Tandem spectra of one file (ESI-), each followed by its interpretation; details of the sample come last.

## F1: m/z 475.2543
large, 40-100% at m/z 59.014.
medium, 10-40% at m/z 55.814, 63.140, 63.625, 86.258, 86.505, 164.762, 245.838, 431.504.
Ion formula C23H39O10-; adduct and structure open. Another ion of the same compound would help confirm this. Much of the strong signal is not assigned to this ion. The spectrum may be mixed. Retention time: 246 s. CE 30.

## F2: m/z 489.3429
large, 40-100% at m/z 59.014 [C2H3O2-].
medium, 10-40% at m/z 281.248 [C18H33O2-].
small, 0-10% at m/z 71.965, 87.009 [C3H3O3-], 99.045, 100.935, 109.079, 165.190.
Ion formula probably C26H49O8-. A better scan would help confirm this. Estimated probability 0.77. Retention time: 244 s. CE 30.

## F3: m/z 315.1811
large, 40-100% at m/z 59.014 [C2H3O2-], 255.233.
medium, 10-40% at m/z 57.034 [C3H5O-], 61.975, 77.871, 87.009 [C3H3O3-], 114.997, 315.183 [precursor].
Ion formula probably C16H27O6-. Estimated probability 0.66. The spectrum may be mixed. Retention time: 244 s. CE 30.

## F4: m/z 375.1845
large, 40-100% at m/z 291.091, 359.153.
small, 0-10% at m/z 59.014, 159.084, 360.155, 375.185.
Ranked ion formulas (unconfirmed): C18H31O6S- (95% of fragment height). Retention time: 244 s. CE 30.

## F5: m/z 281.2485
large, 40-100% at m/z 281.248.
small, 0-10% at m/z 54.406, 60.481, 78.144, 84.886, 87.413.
Ion formula probably C18H33O2-. A better scan would help confirm this. Retention time: 244 s. CE 30.

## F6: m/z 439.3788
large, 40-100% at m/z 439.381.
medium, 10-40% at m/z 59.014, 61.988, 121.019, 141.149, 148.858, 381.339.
Ion formula probably C27H51O4-. A better scan would help confirm this. The spectrum may be mixed. Retention time: 246 s. CE 30.

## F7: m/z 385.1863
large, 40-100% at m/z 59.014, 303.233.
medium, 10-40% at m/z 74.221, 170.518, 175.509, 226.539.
Ion formula probably C19H29O8-. Another ion of the same compound would help confirm this. Much of the strong signal is not assigned to this ion. The spectrum may be mixed. Retention time: 241 s. CE 30.

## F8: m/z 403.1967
large, 40-100% at m/z 59.014 [C2H3O2-].
medium, 10-40% at m/z 57.035 [C3H5O-], 87.008 [C3H3O3-], 97.066 [C6H9O-], 101.035, 254.265, 342.299, 403.197 [precursor].
Ion formula C19H31O9-; adduct and structure open. A better scan would help confirm this. Estimated probability 0.98. The spectrum may be mixed. Retention time: 244 s. CE 30.

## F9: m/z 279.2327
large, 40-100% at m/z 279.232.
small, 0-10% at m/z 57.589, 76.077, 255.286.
Ion formula probably C18H31O2-. A better scan would help confirm this. Retention time: 245 s. CE 30.

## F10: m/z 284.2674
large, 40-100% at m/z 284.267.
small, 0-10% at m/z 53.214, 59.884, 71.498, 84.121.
Ion formula C18H35O2-; adduct and structure open. What was isolated is the M+1 isotope of that ion. Retention time: 244 s. CE 30.

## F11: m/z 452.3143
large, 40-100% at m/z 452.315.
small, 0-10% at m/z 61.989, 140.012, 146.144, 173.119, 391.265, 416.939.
Ion formula probably C22H47NO6P-. Retention time: 247 s. CE 30.

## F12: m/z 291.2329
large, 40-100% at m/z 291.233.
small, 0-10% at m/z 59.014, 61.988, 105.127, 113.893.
Ion formula C19H31O2-; adduct and structure open. A better scan would help confirm this. Retention time: 244 s. CE 30.

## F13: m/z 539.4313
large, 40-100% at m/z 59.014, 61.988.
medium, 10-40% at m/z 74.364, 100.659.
Ion formula probably C32H59O6-. A better scan would help confirm this. Retention time: 242 s. CE 30.

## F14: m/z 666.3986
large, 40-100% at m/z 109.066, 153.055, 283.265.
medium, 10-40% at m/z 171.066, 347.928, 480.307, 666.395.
Not annotated. Retention time: 246 s. CE 30.

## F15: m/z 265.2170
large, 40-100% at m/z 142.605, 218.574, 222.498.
Ion formula C17H29O2-; adduct and structure open. A better scan would help confirm this. Much of the strong signal is not assigned to this ion. Retention time: 242 s. CE 30.

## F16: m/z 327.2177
large, 40-100% at m/z 59.014 [C2H3O2-], 113.061 [C6H9O2-], 309.246.
medium, 10-40% at m/z 283.853.
Ion formula probably C18H31O5-. A better scan would help confirm this. Estimated probability 0.82. The spectrum may be mixed. Retention time: 246 s. CE 30.

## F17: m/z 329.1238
large, 40-100% at m/z 59.014 [C2H3O2-], 87.009 [C3H3O3-].
medium, 10-40% at m/z 143.071 [C7H11O3-].
Ion formula C15H21O8-; adduct and structure open. A better scan would help confirm this. Estimated probability 0.92. The spectrum may be mixed. Retention time: 245 s. CE 30.

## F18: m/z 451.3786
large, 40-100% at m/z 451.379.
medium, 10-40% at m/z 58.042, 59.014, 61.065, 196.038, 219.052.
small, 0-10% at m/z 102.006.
Ion formula C28H51O4-; adduct and structure open. A better scan would help confirm this. The spectrum may be mixed. Retention time: 242 s. CE 30.

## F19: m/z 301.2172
large, 40-100% at m/z 59.014 [C2H3O2-], 301.218 [precursor].
medium, 10-40% at m/z 74.059, 87.009, 116.079.
Ion formula probably C20H29O2-. Estimated probability 0.52. The spectrum may be mixed. Retention time: 244 s. CE 30.

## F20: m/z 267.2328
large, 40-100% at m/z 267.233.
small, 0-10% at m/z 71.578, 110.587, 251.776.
Ion formula C17H31O2-; adduct and structure open. A better scan would help confirm this. Retention time: 242 s. CE 30.

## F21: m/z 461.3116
large, 40-100% at m/z 59.014 [C2H3O2-], 255.232 [C16H31O2-].
medium, 10-40% at m/z 113.061 [C6H9O2-], 115.077 [C6H11O2-], 169.049.
small, 0-10% at m/z 87.009 [C3H3O3-], 99.045 [C5H7O2-], 255.953.
Ion formula probably C24H45O8-. Another ion of the same compound would help confirm this. Estimated probability 0.87. The spectrum may be mixed. Retention time: 245 s. CE 30.

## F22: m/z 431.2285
large, 40-100% at m/z 59.014 [C2H3O2-], 121.066 [C8H9O-].
medium, 10-40% at m/z 53.056, 87.009 [C3H3O3-], 113.063, 127.146, 128.971, 129.006, 143.071 [C7H11O3-], 178.889.
Ion formula C21H35O9-; adduct and structure open. A better scan would help confirm this. Estimated probability 0.92. The spectrum may be mixed. Retention time: 243 s. CE 30.

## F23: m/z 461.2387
large, 40-100% at m/z 59.014 [C2H3O2-], 255.232.
medium, 10-40% at m/z 113.061 [C6H9O2-], 163.062 [C6H11O5-].
small, 0-10% at m/z 99.045 [C5H7O2-], 107.026, 113.991, 115.077 [C6H11O2-], 209.965, 248.017.
Ion formula probably C22H37O10-. Another ion of the same compound would help confirm this. Estimated probability 0.77. The spectrum may be mixed. Retention time: 244 s. CE 30.

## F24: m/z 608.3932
large, 40-100% at m/z 309.280 [C20H37O2-], 534.357 [C27H53NO7P-].
medium, 10-40% at m/z 141.156, 158.116, 250.993, 257.181, 336.201, 397.159.
Ion formula probably C30H59NO9P-. A better scan would help confirm this. Estimated probability 0.72. Retention time: 245 s. CE 30.

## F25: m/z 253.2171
large, 40-100% at m/z 253.217 [precursor].
small, 0-10% at m/z 71.001, 102.021, 171.104, 209.154 [C13H21O2-].
C16H29O2-; most likely C16H30O2 as [M-H]-. No structure assigned. Estimated probability 0.77. Retention time: 242 s. CE 30.

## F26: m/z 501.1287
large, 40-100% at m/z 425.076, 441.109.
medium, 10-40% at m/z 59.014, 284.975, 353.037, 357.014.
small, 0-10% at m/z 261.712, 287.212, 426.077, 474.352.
Losses from the precursor: C2H4O2 to 441.109. Retention time: 242 s. CE 30.

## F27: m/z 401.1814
large, 40-100% at m/z 59.014 [C2H3O2-].
medium, 10-40% at m/z 255.234.
small, 0-10% at m/z 71.998, 87.008 [C3H3O3-], 158.982, 184.971, 326.215.
Ion formula probably C19H29O9-. A better scan would help confirm this. Estimated probability 0.83. The spectrum may be mixed. Retention time: 243 s. CE 30.

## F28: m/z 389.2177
large, 40-100% at m/z 59.014 [C2H3O2-].
small, 0-10% at m/z 68.937, 155.027.
Ion formula probably C19H33O8-. Estimated probability 0.81. The spectrum may be mixed. Retention time: 242 s. CE 30.

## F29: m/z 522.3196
large, 40-100% at m/z 522.321 [precursor].
medium, 10-40% at m/z 61.988, 87.009 [C3H3O3-], 364.933, 490.293 [C24H45NO7P-].
Ion formula probably C25H49NO8P-. Estimated probability 0.73. Retention time: 243 s. CE 30.

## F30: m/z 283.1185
large, 40-100% at m/z 57.034 [C3H5O-], 59.014 [C2H3O2-], 81.034 [C5H5O-], 83.050 [C5H7O-], 138.969, 201.024.
Ion formula C14H19O6-; adduct and structure open. A better scan would help confirm this. Estimated probability 0.90. The spectrum may be mixed. Retention time: 243 s. CE 30.

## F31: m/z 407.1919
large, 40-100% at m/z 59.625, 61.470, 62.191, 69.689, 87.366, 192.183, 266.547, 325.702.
Ion formula probably C18H31O10-. A better scan would help confirm this. Much of the strong signal is not assigned to this ion. Retention time: 246 s. CE 30.

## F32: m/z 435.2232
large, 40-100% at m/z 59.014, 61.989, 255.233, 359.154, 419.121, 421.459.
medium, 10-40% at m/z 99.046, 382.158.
Ion formula C20H35O10-; adduct and structure open. A better scan would help confirm this. The spectrum may be mixed. Retention time: 244 s. CE 30.

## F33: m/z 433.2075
large, 40-100% at m/z 59.014 [C2H3O2-].
medium, 10-40% at m/z 87.009 [C3H3O3-], 178.918, 409.345.
Ion formula probably C20H33O10-. Estimated probability 0.85. Retention time: 243 s. CE 30.

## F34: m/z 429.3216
large, 40-100% at m/z 59.014 [C2H3O2-], 281.248 [C18H33O2-].
medium, 10-40% at m/z 65.268, 69.448, 104.619, 164.311.
Ion formula probably C24H45O6-. A better scan would help confirm this. Estimated probability 0.86. The spectrum may be mixed. Retention time: 246 s. CE 30.

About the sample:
Organism: Caenorhabditis elegans
MS platform: Thermo Orbitrap ID-X Tribrid
Method: negative mode lipidomics, C18
Genotype: osm-8(dr170) mutant
Time: day 1 adult
Material: whole worms (day 1 adults)
Medium: NGM plates with OP50, 51 mM NaCl
Sample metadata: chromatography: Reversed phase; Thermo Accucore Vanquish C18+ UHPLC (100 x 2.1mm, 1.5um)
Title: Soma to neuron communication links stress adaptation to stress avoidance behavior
